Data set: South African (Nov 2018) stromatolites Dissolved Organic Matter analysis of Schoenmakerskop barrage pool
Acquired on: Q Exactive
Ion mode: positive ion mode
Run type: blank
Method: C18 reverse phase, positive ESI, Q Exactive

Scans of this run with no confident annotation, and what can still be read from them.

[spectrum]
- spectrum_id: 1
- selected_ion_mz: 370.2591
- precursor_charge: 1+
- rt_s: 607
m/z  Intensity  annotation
209.1171  64  C12H17O3+
237.1121  100
269.1384  40  C14H21O5+
293.1747  23  C17H25O4+
325.2008  48  C18H29O5+
Call: Tentative composition C20H36NO5+.

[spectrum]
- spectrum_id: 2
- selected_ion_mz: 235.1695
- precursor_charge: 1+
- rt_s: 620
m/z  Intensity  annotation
95.0854  1  C7H11+
133.1010  1  C10H13+
161.0958  1  C11H13O+
175.1473  1  C13H19+
176.0435  1
176.0815  3
176.1186  1
176.1432  1
179.0707  1
179.1066  21  C11H15O2+
217.1582  1  C15H21O+
235.1692  100  C15H23O2+ (precursor)
Call: Ion C15H23O2+, likely [M+H]+ of C15H22O2; structure open.
Ranked candidates for C15H22O2 [M+H]+: 3,5-Ditert-butyl-4-hydroxybenzaldehyde, CC(C)(C)c1cc(C=O)cc(C(C)(C)C)c1O: 46%; 3,5-Di-tert-butylsalicylaldehyde, CC(C)(C)c1cc(C=O)c(O)c(C(C)(C)C)c1: 8%; 3,5-Di-tert-butylbenzoic acid, CC(C)(C)c1cc(C(=O)O)cc(C(C)(C)C)c1: 7%; other: 39%

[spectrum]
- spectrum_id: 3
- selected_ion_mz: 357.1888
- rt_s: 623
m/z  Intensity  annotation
83.0857  7  C6H11+
185.1536  7  C11H21O2+
297.1673  5  C14H26NaO5+
327.1777  76  C15H28NaO6+
357.1886  100  C16H30NaO7+ (precursor)
Call: Tentative composition C16H30NaO7+.

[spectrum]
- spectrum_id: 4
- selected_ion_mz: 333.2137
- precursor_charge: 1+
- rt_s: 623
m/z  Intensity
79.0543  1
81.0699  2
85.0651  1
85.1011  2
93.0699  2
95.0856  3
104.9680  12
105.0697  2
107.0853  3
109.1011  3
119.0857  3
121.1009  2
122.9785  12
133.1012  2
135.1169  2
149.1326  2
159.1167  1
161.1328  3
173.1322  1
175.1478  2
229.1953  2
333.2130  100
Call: Low-mass fragments fit 161.1328 C12H17+, 149.1326 C11H17+, 135.1169 C10H15+, 133.1012 C10H13+, 121.1009 C9H13+, 119.0857 C9H11+, 109.1011 C8H13+, 107.0853 C8H11+, 105.0697 C8H9+, 95.0856 C7H11+, 93.0699 C7H9+, 85.1011 C6H13+, 85.0651 C5H9O+, 81.0699 C6H9+, 79.0543 C6H7+. No confident formula. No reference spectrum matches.

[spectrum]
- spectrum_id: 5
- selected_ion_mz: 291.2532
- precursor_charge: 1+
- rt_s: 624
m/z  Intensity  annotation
85.1013  27  C6H13+
89.0598  100
95.0854  21  C7H11+
99.0441  17  C5H7O2+
107.0853  19  C8H11+
118.0822  13
119.0854  14  C9H11+
121.1016  13  C9H13+
133.0861  18
144.1017  32
151.0964  44  C6H15O4+
207.1361  14
233.1540  25
273.1494  15
273.1876  18
Call: Ion C16H35O4+, likely [M+H]+ of C16H34O4; structure open. Likely class: Organooxygen compounds.
Ranked candidates for C16H34O4 [M+H]+: 2-[2-(2-decoxyethoxy)ethoxy]ethanol, CCCCCCCCCCOCCOCCOCCO: 44%; 2-[2-[2-(3-methylnonoxy)ethoxy]ethoxy]ethanol, CCCCCCC(C)CCOCCOCCOCCO: 4%; 2-[2-[2-(7-methylnonoxy)ethoxy]ethoxy]ethanol, CCC(C)CCCCCCOCCOCCOCCO: 3%; other: 49%

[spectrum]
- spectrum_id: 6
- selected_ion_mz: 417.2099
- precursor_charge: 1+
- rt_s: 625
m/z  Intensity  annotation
83.0855  5  C6H11+
185.1533  8  C11H21O2+
215.0524  4  C7H12NaO6+
245.0634  2  C8H14NaO7+
327.1777  50  C15H28NaO6+
357.1882  12  C16H30NaO7+
387.1987  35  C17H32NaO8+
417.2094  100  C18H34NaO9+ (precursor)
Call: Ion C18H34NaO9+, likely [M+Na]+ of C18H34O9; structure open. This ion alone may not settle the call.

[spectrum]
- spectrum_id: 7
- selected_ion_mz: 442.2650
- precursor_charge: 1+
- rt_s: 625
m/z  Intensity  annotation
81.0699  8  C6H9+
83.0856  11  C6H11+
99.0804  9  C6H11O+
103.0390  79  C4H7O3+
113.0963  4  C7H13O+
123.1168  26  C9H15+
125.1325  6  C9H17+
155.1430  100  C10H19O+
173.1536  20  C10H21O2+
185.1536  99  C11H21O2+
203.1641  15  C11H23O3+
215.1644  21  C12H23O3+
Call: Ion C19H40NO10+, likely [M+NH4]+ of C19H36O10; structure open.

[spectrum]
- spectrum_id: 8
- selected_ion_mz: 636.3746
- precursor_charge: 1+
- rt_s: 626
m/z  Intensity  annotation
87.0441  17  C4H7O2+
121.0645  7  C8H9O+
149.0965  11  C10H13O+
161.0597  36  C10H9O2+
163.0756  11  C10H11O2+
163.1114  7  C11H15O+
177.0552  6  C10H9O3+
177.1274  55  C12H17O+
191.1065  23  C12H15O2+
205.1221  4  C13H17O2+
207.1021  11  C12H15O3+
217.1224  100  C14H17O2+
219.1375  11  C14H19O2+
233.1170  7  C14H17O3+
261.1484  5  C16H21O3+
263.1647  9  C16H23O3+
277.1433  6  C16H21O4+
378.2664  4
495.4402  5
573.3405  12  C33H49O8+
Call: Tentative composition C34H54NO10+.

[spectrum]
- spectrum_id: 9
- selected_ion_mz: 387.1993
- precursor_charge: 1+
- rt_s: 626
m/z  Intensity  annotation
81.0702  3  C6H9+
83.0856  5  C6H11+
87.0442  9  C4H7O2+
89.0598  4  C4H9O2+
99.0805  3  C6H11O+
99.8690  2
106.9449  3
121.0647  6  C8H9O+
122.0686  3
177.1277  10  C12H17O+
178.1302  10
185.1539  5  C11H21O2+
207.1012  15  C12H15O3+
208.1046  19
215.0517  4  C7H12NaO6+
264.1680  6
271.1678  5
297.1661  7  C14H26NaO5+
327.1777  62  C15H28NaO6+
334.2298  3
357.1884  19  C16H30NaO7+
387.1990  100  C17H32NaO8+ (precursor)
Call: Tentative composition C17H32NaO8+.

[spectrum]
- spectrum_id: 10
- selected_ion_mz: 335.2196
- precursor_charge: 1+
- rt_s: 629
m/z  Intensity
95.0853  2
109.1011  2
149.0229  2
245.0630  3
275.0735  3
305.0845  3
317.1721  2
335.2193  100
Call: Ion formula C18H32NaO4+; adduct and structure open. This ion alone may not settle the call.

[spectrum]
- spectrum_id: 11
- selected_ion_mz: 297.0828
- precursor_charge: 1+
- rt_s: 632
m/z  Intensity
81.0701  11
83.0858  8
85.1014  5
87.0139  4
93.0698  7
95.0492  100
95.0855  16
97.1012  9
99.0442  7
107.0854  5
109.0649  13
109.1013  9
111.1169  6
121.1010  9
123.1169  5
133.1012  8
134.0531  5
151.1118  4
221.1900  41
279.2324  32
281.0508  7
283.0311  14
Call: Low-mass fragments fit 133.1012 C10H13+, 109.0649 C7H9O+, 107.0854 C8H11+, 99.0442 C5H7O2+, 95.0855 C7H11+, 95.0492 C6H7O+, 93.0698 C7H9+, 83.0858 C6H11+, 81.0701 C6H9+. No confident formula. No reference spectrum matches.

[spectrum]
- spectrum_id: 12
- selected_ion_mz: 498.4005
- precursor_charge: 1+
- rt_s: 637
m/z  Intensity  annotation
85.1014  18  C6H13+
89.0597  100  C4H9O2+
99.1167  4  C7H15+
117.0906  5  C6H13O2+
133.0858  57  C6H13O3+
177.1121  14  C8H17O4+
287.2575  4
327.2010  13  C14H31O8+
481.3706  10
Call: [M+NH4]+ of C25H52O8; a weak lead is CCCCCCCCCCCOCCOCCOCCOCCOCCOCCOCCO or something close to it. Likely class: Organooxygen compounds.
Ranked candidates for C25H52O8 [M+NH4]+: CCCCCCCCCCCOCCOCCOCCOCCOCCOCCOCCO: 56%; other: 44%

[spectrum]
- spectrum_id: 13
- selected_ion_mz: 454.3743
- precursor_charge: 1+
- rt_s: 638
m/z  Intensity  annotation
85.1013  17  C6H13+
89.0598  100  C4H9O2+
133.0859  58  C6H13O3+
177.1123  18  C8H17O4+
239.1492  5  C10H23O6+
283.1756  27  C12H27O7+
413.2662  4
437.3472  15  C23H49O7+
Call: [M+NH4]+ of C23H48O7; a weak lead is CCCCCCCCCCCOCCOCCOCCOCCOCCOCCO or something close to it. Likely class: Organooxygen compounds.
Ranked candidates for C23H48O7 [M+NH4]+: CCCCCCCCCCCOCCOCCOCCOCCOCCOCCO: 66%; other: 34%

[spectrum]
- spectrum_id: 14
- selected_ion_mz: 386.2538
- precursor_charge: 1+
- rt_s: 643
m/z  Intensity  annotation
87.0441  38  C4H7O2+
121.0648  31  C8H9O+
133.0859  5  C6H13O3+ (*CCOCCOCCO)
163.0755  10  C10H11O2+
177.1274  51  C12H17O+ (*Cc1cc(C)c(O)c(C(C)(C)C)c1)
207.1016  100  C12H15O3+
263.1641  22
313.1646  18  C16H25O6+ (*c1cc(CCC(=O)OCCOCCOCCO)cc(C)c1O)
327.0783  11
368.3891  11
Call: Likely Cc1cc(CCC(=O)OCCOCCOCCO)cc(C(C)(C)C)c1O (C20H32O6, [M+NH4]+). Likely class: Benzene and substituted derivatives.
Ranked candidates for C20H32O6 [M+NH4]+: Cc1cc(CCC(=O)OCCOCCOCCO)cc(C(C)(C)C)c1O: 79%; other: 21%

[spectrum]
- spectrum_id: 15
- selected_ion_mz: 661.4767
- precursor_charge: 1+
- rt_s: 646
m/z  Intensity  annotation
100.0228  1
107.0863  1  C8H11+
110.0213  1  C3H5NNaO2+
125.1506  1
126.0218  1
128.0317  9  C3H7NNaO3+
184.0731  3  C10H11NNaO+
207.0998  1  C10H16NaO3+
334.2346  4  C18H33NNaO3+
403.2583  3
421.2675  14  C21H38N2NaO5+
502.4941  2
520.5098  3  C34H66NO2+
528.4412  3  C34H58NO3+
574.4433  20  C33H61NNaO5+
620.4345  1
629.4799  2
643.4673  5  C36H64N2NaO6+
661.4762  100  C36H66N2NaO7+ (precursor)
Call: [M+Na]+ of C36H66N2O7; a weak lead is CC(C)CCCCCCCC=CCCC(=O)OC(CCCCCCCCCCC(C)C)CC(=O)NCC(=O)NC(CO)C(=O)O or something close to it. Likely class: Carboxylic acids and derivatives.
Ranked candidates for C36H66N2O7 [M+Na]+: CC(C)CCCCCCCC=CCCC(=O)OC(CCCCCCCCCCC(C)C)CC(=O)NCC(=O)NC(CO)C(=O)O: 51%; CCCCCC=CCCCCCCCC(=O)OC(CCCCCCCC)CCCCCCC(=O)NCC(=O)NC(CO)C(=O)O: 13%; other: 36%

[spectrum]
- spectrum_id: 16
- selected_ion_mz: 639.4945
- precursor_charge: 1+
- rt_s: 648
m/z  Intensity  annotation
81.0701  7  C6H9+
83.0856  11  C6H11+
88.0392  8  C3H6NO2+
95.0855  7  C7H11+
97.1012  11  C7H13+
106.0498  38  C3H8NO3+
115.0868  14  C5H11N2O+
116.0342  10  C4H6NO3+
121.1009  9  C9H13+
129.1018  6  C6H13N2O+
135.1163  7  C10H15+
137.1321  5  C10H17+
145.0608  100  C5H9N2O3+
163.0709  6  C5H11N2O4+
237.2215  90  C16H29O+
266.2481  40  C17H32NO+
294.2429  63  C18H32NO2+
312.2539  11  C18H34NO3+
381.2747  36  C21H37N2O4+
399.2852  18  C21H39N2O5+
621.4851  9  C36H65N2O6+
639.5029  9
Call: Ion C36H67N2O7+, likely [M+H]+ of C36H66N2O7; structure open. Likely class: Carboxylic acids and derivatives.
Ranked candidates for C36H66N2O7 [M+H]+: CC(C)CCCCCCCC=CCCC(=O)OC(CCCCCCCCCCC(C)C)CC(=O)NCC(=O)NC(CO)C(=O)O: 30%; CCCCCC=CCCCCCCCC(=O)OC(CCCCCCCC)CCCCCCC(=O)NCC(=O)NC(CO)C(=O)O: 11%; other: 59%

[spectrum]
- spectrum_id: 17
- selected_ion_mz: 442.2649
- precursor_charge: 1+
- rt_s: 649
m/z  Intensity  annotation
81.0701  9  C6H9+
83.0857  13  C6H11+
99.0803  8  C6H11O+
103.0389  77  C4H7O3+
123.1167  27  C9H15+
125.1328  4  C9H17+
155.1430  88  C10H19O+
173.1537  17  C10H21O2+
185.1534  100  C11H21O2+
203.1646  10  C11H23O3+
215.1637  18  C12H23O3+
Call: Ion C19H40NO10+, likely [M+NH4]+ of C19H36O10; structure open.

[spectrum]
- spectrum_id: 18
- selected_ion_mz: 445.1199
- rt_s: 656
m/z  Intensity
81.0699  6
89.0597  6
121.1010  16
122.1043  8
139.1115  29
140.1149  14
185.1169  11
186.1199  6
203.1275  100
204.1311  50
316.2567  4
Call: Tentative composition C23H20F3N2O2S+. This ion alone may not settle the call.

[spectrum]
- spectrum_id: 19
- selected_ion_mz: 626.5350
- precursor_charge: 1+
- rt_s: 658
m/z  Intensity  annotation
81.0699  6  C6H9+
83.0855  5  C6H11+
84.0445  11  C4H6NO+
93.0698  5  C7H9+
95.0855  8  C7H11+
97.1011  5  C7H13+
98.0600  7  C5H8NO+
102.0550  7  C4H8NO2+
109.1012  5  C8H13+
110.0600  14  C6H8NO+
112.0755  7  C6H10NO+
114.0549  15  C5H8NO2+
115.0864  5
132.0655  6  C5H10NO3+
278.2477  39  C18H32NO+
296.2581  100  C18H34NO2+
314.2685  8  C18H36NO3+
590.5135  34  C37H68NO4+
608.5245  23  C37H70NO5+
Call: A weak lead: Cer 37:2;O5, C37H71NO6, [M+H]+.

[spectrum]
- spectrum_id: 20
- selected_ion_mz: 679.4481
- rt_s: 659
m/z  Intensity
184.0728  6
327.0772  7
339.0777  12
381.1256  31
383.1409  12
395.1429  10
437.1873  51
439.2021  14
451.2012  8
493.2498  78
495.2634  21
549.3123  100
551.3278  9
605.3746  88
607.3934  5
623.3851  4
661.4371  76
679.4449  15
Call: Neutral losses: H2O to 661.4371. Ranked ion formulas (unconfirmed): C34H68N2O7PS+ (score 0.09, explains 94%). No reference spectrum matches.

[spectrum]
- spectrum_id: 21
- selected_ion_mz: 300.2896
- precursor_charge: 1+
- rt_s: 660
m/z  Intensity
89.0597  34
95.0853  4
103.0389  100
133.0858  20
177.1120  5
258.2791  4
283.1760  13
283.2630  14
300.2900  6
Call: Ion formula C18H38NO2+; adduct and structure open. May be an in-source fragment. Much of the strong signal is not assigned to this ion.

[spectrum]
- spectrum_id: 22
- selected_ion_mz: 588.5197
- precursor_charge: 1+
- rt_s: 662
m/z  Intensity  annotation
81.0700  54  C6H9+
83.0856  33  C6H11+
89.0597  100
93.0699  12  C7H9+
95.0854  62  C7H11+
97.1011  42  C7H13+
107.0854  12  C8H11+
109.1011  42  C8H13+
111.1167  20  C8H15+
113.0595  18  C6H9O2+
121.1010  14  C9H13+
123.1166  25  C9H15+
135.1167  33  C10H15+
137.1324  14  C10H17+
145.0858  40  C7H13O3+
149.1324  29  C11H17+
177.1124  15
195.1225  31  C8H19O5+
359.3670  52
377.3774  89
465.4295  16
553.4825  23  C34H65O5+
Call: Ion C34H70NO6+, likely [M+NH4]+ of C34H66O6; structure open. Likely class: Glycerolipids.
